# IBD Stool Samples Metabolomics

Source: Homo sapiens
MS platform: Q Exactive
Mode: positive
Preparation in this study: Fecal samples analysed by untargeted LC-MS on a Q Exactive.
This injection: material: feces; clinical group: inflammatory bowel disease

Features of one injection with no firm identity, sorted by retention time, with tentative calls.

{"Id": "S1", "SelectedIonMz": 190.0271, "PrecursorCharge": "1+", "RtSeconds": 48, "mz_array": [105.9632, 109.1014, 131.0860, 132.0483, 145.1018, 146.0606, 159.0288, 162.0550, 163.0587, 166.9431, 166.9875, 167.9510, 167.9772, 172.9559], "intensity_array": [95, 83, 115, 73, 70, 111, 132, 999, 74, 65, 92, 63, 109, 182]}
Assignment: Unknown.

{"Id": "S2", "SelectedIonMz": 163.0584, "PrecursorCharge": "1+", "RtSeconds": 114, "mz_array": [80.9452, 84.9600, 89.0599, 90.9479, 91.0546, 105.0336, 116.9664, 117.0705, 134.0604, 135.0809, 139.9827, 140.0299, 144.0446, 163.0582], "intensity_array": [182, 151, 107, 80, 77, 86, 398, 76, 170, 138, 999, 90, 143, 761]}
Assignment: Best ion formula, uncertain: C9H8NO2+. The selected precursor is its M+1 isotope peak.

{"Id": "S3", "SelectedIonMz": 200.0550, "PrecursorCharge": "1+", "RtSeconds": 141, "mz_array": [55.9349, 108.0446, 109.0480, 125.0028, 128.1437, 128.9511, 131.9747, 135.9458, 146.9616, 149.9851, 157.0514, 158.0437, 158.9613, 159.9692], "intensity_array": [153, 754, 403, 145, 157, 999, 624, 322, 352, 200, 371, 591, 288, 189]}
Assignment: Neutral losses: C2H2O to 158.0437. By mass alone: 108.0446 C6H6NO+.

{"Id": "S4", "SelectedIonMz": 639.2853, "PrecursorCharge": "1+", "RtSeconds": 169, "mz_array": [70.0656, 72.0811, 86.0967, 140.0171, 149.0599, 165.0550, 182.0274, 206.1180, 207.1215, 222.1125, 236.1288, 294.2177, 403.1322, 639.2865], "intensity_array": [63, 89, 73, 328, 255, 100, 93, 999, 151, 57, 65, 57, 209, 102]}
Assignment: By mass alone: 86.0967 C5H12N+, 72.0811 C4H10N+, 70.0656 C4H8N+.

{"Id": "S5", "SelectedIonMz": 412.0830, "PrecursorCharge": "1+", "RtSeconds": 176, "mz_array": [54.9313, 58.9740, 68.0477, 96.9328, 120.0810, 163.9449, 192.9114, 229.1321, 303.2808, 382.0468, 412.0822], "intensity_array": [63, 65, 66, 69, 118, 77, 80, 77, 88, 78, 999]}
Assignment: The ion is C19H19NNaO6S+. This ion alone may not settle the call.

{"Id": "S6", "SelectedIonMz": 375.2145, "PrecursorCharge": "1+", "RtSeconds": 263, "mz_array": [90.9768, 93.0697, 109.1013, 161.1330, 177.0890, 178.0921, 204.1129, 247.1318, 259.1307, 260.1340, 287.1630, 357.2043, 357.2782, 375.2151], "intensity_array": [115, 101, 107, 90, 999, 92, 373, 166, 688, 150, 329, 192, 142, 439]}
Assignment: Best ion formula, uncertain: C20H32NaO5+.
Annotated peaks: 93.0697: C7H9+; 109.1013: C8H13+; 161.1330: C12H17+; 177.0890: C9H14NaO2+; 247.1318: C13H20NaO3+; 259.1307: C14H20NaO3+; 287.1630: C16H24NaO3+ (C4H8O2 lost); 357.2043: C20H30NaO4+ (H2O lost); 375.2151: precursor

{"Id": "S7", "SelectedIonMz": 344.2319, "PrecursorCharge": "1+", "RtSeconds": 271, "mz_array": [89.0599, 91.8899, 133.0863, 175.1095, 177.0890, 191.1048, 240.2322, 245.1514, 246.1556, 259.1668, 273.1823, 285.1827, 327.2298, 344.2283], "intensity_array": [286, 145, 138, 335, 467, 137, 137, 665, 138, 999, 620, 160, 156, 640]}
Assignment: By mass alone: 133.0863 C6H13O3+, 89.0599 C4H9O2+.

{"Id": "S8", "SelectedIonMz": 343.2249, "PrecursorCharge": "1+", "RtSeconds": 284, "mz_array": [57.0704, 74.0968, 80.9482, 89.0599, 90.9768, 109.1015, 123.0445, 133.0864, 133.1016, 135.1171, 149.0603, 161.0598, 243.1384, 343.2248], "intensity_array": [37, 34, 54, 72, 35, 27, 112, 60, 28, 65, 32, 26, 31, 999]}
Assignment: Best ion formula, uncertain: C20H32NaO3+. This ion alone may not settle the call.
Annotated peaks: 57.0704: C4H9+; 109.1015: C8H13+; 123.0445: C7H7O2+; 133.1016: C10H13+; 135.1171: C10H15+; 149.0603: C9H9O2+; 161.0598: C10H9O2+; 343.2248: precursor

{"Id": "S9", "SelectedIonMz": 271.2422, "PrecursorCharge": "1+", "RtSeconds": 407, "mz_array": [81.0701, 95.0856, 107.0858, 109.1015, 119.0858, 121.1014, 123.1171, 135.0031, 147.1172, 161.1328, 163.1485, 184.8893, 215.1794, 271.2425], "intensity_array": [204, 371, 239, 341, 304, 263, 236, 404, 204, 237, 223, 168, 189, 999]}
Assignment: The ion is C20H31+.
Annotated peaks: 81.0701: C6H9+; 95.0856: C7H11+; 107.0858: C8H11+; 109.1015: C8H13+; 119.0858: C9H11+; 121.1014: C9H13+; 123.1171: C9H15+; 147.1172: C11H15+; 161.1328: C12H17+; 163.1485: C12H19+; 215.1794: C16H23+ (C4H8 lost); 271.2425: precursor
